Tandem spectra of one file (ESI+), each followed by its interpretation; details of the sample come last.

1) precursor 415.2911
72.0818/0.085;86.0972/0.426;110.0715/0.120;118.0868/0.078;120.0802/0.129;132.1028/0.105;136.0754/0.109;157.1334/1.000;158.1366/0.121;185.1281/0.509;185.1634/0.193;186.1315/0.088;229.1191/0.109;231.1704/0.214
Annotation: Fragments with one fitting formula: 157.1334 C8H17N2O+, 136.0754 C8H10NO+, 120.0802 C8H10N+. No formula scored well. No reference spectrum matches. It comes off at 3.5 min.

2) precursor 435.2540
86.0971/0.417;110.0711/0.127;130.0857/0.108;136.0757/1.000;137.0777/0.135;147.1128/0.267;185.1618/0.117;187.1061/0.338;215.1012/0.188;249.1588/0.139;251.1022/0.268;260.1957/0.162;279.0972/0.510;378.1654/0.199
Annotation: Fragments with one fitting formula: 147.1128 C6H15N2O2+, 136.0757 C8H10NO+, 110.0711 C5H8N3+. No formula scored well. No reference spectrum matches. It comes off at 3.5 min.

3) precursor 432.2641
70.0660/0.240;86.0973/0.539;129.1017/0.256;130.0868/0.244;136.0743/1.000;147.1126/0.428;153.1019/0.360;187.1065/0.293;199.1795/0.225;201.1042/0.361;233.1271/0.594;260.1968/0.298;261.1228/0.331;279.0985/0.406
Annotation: Fragments with one fitting formula: 153.1019 C8H13N2O+, 147.1126 C6H15N2O2+. No formula scored well. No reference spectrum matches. It comes off at 3.5 min.

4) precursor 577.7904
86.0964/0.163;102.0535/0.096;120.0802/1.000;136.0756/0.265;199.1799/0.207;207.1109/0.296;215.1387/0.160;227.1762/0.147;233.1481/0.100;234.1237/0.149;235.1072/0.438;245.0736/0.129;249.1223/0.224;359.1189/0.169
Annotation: Fragments with one fitting formula: 136.0756 C8H10NO+, 120.0802 C8H10N+, 86.0964 C5H12N+. No formula scored well. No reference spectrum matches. It comes off at 3.5 min.

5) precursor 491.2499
70.0661/0.161;86.0970/0.097 C5H12N+;110.0707/0.050 C5H8N3+;120.0808/0.408 C8H10N+;130.0651/0.094 C9H8N+;136.0761/0.067 C8H10NO+;175.0864/0.096 C10H11N2O+;183.1499/0.067;229.1539/1.000 C11H21N2O3+;230.1579/0.197;235.1063/0.439 C12H15N2O3+;236.1092/0.097;263.1020/0.055 C13H15N2O4+;263.1402/0.067
Annotation: Likely formula C24H34N4O7 ([M+H]+, ion C24H35N4O7+). It comes off at 3.6 min.
Chance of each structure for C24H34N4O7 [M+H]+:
- CCC(C)C(NC(=O)C1CCCN1C(=O)C(Cc1ccccc1)NC(=O)C(N)CC(=O)O)C(=O)O (in silico) (15%)
- CC(C)CC(NC(=O)C1CCCN1C(=O)C(Cc1ccccc1)NC(=O)C(N)CC(=O)O)C(=O)O (in silico) (6%)
- other (79%)

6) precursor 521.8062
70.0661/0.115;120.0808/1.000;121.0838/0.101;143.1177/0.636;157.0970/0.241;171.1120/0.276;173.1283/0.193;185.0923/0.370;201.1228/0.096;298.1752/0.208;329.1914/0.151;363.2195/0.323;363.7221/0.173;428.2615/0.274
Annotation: Fragments with one fitting formula: 173.1283 C8H17N2O2+, 157.0970 C7H13N2O2+, 143.1177 C7H15N2O+, 120.0808 C8H10N+. No formula scored well. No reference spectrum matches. It comes off at 3.6 min.

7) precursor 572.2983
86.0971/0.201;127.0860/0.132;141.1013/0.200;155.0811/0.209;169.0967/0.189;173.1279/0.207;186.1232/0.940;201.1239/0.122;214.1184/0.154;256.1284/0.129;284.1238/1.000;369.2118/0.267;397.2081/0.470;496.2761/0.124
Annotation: Fragments with one fitting formula: 169.0967 C8H13N2O2+, 155.0811 C7H11N2O2+. No formula scored well. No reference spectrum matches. It comes off at 3.6 min.

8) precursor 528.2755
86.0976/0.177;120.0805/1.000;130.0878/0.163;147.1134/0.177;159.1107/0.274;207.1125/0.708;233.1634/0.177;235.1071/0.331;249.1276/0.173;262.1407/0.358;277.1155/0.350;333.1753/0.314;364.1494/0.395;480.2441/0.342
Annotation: Fragments with one fitting formula: 120.0805 C8H10N+. No formula scored well. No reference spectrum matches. It comes off at 3.8 min.

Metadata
Organism: Mus musculus
Instrument: impact
Method: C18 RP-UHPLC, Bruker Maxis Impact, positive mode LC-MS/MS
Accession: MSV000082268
